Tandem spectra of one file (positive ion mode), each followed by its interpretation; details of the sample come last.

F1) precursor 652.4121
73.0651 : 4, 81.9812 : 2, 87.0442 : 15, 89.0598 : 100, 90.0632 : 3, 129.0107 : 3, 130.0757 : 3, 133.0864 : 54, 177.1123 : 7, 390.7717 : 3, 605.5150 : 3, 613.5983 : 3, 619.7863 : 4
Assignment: [M+NH4]+ of C28H58O15, probably HO-PEG14-OH, OCCOCCOCCOCCOCCOCCOCCOCCOCCOCCOCCOCCOCCOCCO. Class: Organooxygen compounds. It comes off at 2.8 min.
Ranked candidates for C28H58O15 [M+NH4]+: HO-PEG14-OH, OCCOCCOCCOCCOCCOCCOCCOCCOCCOCCOCCOCCOCCOCCO 85%; not listed 15%
Fragment ions: 177.1123 C8H17O4+; 133.0864 C6H13O3+; 89.0598 C4H9O2+; 87.0442 C4H7O2+; 73.0651 C4H9O+

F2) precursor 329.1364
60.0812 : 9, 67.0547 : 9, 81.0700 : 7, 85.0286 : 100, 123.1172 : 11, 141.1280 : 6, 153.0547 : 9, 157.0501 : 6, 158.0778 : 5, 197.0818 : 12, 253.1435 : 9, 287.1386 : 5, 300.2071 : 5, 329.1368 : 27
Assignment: Ion formula probably C14H26KO6+. This ion alone may not settle the call. It comes off at 3.1 min.
Fragment ions: 329.1368 C14H26KO6+ precursor; 253.1435 C14H21O4+ loss of H5KO2; 157.0501 C7H9O4+ loss of C7H17KO2; 153.0547 C8H9O3+ loss of C6H17KO3; 141.1280 C9H17O+ loss of C5H9KO5; 123.1172 C9H15+; 85.0286 C4H5O2+; 81.0700 C6H9+; 67.0547 C5H7+

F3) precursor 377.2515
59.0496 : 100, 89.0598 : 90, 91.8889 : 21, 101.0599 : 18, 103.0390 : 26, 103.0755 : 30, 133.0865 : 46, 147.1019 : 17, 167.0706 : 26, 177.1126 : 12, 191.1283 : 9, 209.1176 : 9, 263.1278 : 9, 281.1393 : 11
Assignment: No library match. No formula scored well. Small ions: 167.0706 C9H11O3+, 147.1019 C7H15O3+, 133.0865 C6H13O3+, 103.0755 C5H11O2+, 103.0390 C4H7O3+, 101.0599 C5H9O2+, 89.0598 C4H9O2+, 59.0496 C3H7O+. Possible markers: 133.0865 (polyethylene glycol unit), 89.0598 (polyethylene glycol unit). It comes off at 3.5 min.

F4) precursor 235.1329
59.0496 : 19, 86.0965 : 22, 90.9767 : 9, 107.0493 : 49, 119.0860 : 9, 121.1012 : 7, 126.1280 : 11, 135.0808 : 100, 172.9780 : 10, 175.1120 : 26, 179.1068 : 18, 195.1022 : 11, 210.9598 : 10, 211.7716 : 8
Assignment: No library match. No formula scored well. Precursor loses C2H4O2 to 175.1120. Small ions: 135.0808 C9H11O+, 126.1280 C8H16N+, 121.1012 C9H13+, 119.0860 C9H11+, 107.0493 C7H7O+, 86.0965 C5H12N+, 59.0496 C3H7O+. Possible markers: 86.0965 (leucine or isoleucine immonium). It comes off at 3.6 min.

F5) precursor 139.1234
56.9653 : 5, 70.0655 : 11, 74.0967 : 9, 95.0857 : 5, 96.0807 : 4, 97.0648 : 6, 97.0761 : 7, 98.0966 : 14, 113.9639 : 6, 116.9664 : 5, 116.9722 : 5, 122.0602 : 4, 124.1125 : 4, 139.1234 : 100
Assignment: Ion formula probably C8H15N2+. The call may need more than this one scan. It comes off at 3.7 min.
Fragment ions: 139.1234 C8H15N2+ precursor; 98.0966 C6H12N+ loss of C2H3N; 97.0761 C5H9N2+ loss of C3H6; 96.0807 C6H10N+ loss of C2H5N; 95.0857 C7H11+ loss of CH4N2; 74.0967 C4H12N+ loss of C4H3N; 70.0655 C4H8N+ loss of C4H7N

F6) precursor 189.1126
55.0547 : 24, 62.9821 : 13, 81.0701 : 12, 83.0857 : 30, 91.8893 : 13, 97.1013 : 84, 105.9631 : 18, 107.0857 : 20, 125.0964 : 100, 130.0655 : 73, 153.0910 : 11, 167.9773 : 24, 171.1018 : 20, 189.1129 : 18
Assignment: Likely formula C9H16O4 ([M+H]+, ion C9H17O4+). Class: Fatty Acyls. It comes off at 3.9 min.
Fragment ions: 189.1129 C9H17O4+ precursor; 171.1018 C9H15O3+ loss of H2O; 153.0910 C9H13O2+ loss of 2 H2O; 125.0964 C8H13O+ loss of CH2O2 + H2O; 107.0857 C8H11+ loss of CH6O4; 97.1013 C7H13+ loss of C2H4O4; 83.0857 C6H11+ loss of C3H6O4; 81.0701 C6H9+ loss of C3H8O4; 55.0547 C4H7+ loss of C5H10O4

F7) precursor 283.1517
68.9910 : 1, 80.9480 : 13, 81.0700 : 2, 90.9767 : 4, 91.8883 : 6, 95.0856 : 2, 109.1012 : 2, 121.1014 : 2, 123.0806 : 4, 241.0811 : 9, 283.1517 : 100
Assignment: Ion formula C13H24NaO5+; adduct and structure open. This ion alone may not settle the call. It comes off at 3.9 min.

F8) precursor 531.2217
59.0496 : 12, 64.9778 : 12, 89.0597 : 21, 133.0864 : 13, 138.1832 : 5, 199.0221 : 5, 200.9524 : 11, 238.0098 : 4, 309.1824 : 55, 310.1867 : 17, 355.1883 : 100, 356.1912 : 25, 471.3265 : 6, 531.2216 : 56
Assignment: Likely formula C26H36O10 ([M+Na]+, ion C26H36NaO10+). It comes off at 4.5 min.
Fragment ions: 531.2216 C26H36NaO10+ precursor; 355.1883 C20H28NaO4+ loss of C6H8O6; 309.1824 C19H26NaO2+; 199.0221 C6H8NaO6+; 133.0864 C6H13O3+; 89.0597 C4H9O2+; 59.0496 C3H7O+

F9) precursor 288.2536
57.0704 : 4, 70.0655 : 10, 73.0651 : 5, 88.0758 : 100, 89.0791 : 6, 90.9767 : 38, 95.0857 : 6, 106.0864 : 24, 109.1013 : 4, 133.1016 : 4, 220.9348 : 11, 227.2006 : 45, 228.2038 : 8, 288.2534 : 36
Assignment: Likely formula C16H33NO3 ([M+H]+, ion C16H34NO3+). It comes off at 4.5 min.
Fragment ions: 288.2534 C16H34NO3+ precursor; 227.2006 C14H27O2+ loss of C2H7NO; 106.0864 C4H12NO2+ loss of C12H22O; 95.0857 C7H11+ loss of C9H23NO3; 88.0758 C4H10NO+; 73.0651 C4H9O+; 70.0655 C4H8N+

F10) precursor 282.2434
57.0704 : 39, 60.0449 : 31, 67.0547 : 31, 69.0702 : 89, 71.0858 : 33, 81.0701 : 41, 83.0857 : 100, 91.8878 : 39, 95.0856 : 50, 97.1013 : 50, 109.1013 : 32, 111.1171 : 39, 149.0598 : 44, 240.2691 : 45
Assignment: Ion formula probably C17H32NO2+. It comes off at 5.0 min.
Fragment ions: 111.1171 C8H15+ loss of C9H17NO2; 109.1013 C8H13+ loss of C9H19NO2; 97.1013 C7H13+ loss of C10H19NO2; 95.0856 C7H11+ loss of C10H21NO2; 83.0857 C6H11+ loss of C11H21NO2; 81.0701 C6H9+; 71.0858 C5H11+; 69.0702 C5H9+; 67.0547 C5H7+; 60.0449 C2H6NO+; 57.0704 C4H9+

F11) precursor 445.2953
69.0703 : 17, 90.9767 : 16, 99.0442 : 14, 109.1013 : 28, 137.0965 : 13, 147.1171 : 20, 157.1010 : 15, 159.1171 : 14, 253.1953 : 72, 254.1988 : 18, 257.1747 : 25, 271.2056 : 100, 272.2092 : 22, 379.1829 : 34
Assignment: Likely formula C27H40O5 ([M+H]+, ion C27H41O5+). Class: Steroids and steroid derivatives. It comes off at 5.3 min.
Fragment ions: 271.2056 C19H27O+ loss of C8H14O4; 257.1747 C14H25O4+ loss of C13H16O; 253.1953 C19H25+ loss of C8H16O5; 159.1171 C12H15+; 157.1010 C12H13+; 147.1171 C11H15+; 137.0965 C9H13O+; 109.1013 C8H13+; 99.0442 C5H7O2+; 69.0703 C5H9+

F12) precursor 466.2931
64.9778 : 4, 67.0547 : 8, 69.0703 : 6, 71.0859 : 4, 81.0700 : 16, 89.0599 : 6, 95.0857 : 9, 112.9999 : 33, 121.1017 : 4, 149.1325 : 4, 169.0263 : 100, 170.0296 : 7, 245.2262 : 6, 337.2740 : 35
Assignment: Tentatively CCCCCC=CCC=CCCCCCCCC(=O)OCC(O)COP(=O)(O)OC or a related isomer (C22H41O7P, [M+NH4]+). Class: Glycerophospholipids. It comes off at 5.7 min.
Ranked candidates for C22H41O7P [M+NH4]+: CCCCCC=CCC=CCCCCCCCC(=O)OCC(O)COP(=O)(O)OC 57%; not listed 43%
Fragment ions: 337.2740 C21H37O3+ loss of CH8NO4P; 245.2262 C18H29+; 169.0263 C4H10O5P+; 149.1325 C11H17+; 121.1017 C9H13+; 112.9999 CH6O4P+; 95.0857 C7H11+; 89.0599 C4H9O2+; 81.0700 C6H9+; 71.0859 C5H11+; 69.0703 C5H9+; 67.0547 C5H7+

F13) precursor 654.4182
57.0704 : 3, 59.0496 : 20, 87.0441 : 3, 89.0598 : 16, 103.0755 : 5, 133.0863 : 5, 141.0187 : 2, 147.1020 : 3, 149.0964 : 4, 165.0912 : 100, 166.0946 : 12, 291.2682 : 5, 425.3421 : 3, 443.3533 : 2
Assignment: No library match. No formula scored well. Small ions: 133.0863 C6H13O3+, 89.0598 C4H9O2+, 59.0496 C3H7O+. Possible markers: 89.0598 (polyethylene glycol unit). It comes off at 5.8 min.

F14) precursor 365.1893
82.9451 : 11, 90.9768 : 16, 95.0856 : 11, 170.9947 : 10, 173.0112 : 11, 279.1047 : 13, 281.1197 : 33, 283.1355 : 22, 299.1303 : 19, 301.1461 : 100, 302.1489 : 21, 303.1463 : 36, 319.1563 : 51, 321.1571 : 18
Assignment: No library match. No formula scored well. Small ions: 95.0856 C7H11+. It comes off at 6.3 min.

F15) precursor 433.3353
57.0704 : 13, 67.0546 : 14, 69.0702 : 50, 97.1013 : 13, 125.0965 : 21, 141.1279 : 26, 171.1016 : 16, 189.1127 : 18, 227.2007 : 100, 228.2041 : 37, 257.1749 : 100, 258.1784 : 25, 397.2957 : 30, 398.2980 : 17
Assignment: Likely formula C23H42O6 ([M+NH4]+, ion C23H46NO6+). What was isolated is the M+1 isotope of that ion. It comes off at 6.4 min.

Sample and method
Source: Homo sapiens
Mass spectrometer: Q Exactive
Study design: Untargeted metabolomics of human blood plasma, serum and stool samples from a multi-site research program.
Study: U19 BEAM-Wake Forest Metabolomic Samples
